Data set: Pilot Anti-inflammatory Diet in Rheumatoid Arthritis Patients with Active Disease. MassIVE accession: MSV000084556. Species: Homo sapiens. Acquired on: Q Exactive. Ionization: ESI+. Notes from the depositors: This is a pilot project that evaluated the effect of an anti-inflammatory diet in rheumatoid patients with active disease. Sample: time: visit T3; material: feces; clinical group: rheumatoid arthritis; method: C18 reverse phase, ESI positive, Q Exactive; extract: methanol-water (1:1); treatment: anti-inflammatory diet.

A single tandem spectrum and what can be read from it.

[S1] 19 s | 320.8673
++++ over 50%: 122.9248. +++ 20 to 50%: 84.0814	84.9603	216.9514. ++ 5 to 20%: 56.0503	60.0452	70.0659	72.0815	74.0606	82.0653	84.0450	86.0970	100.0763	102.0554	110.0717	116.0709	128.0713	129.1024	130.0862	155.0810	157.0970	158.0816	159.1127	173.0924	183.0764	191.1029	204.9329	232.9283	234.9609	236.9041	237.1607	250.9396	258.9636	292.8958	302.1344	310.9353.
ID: Fragments with one fitting formula: 116.0709 C5H10NO2+, 102.0554 C4H8NO2+, 100.0763 C5H10NO+, 86.0970 C5H12N+, 84.0814 C5H10N+, 84.0450 C4H6NO+, 82.0653 C5H8N+, 74.0606 C3H8NO+, 72.0815 C4H10N+, 70.0659 C4H8N+, 60.0452 C2H6NO+, 56.0503 C3H6N+. No confident formula. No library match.
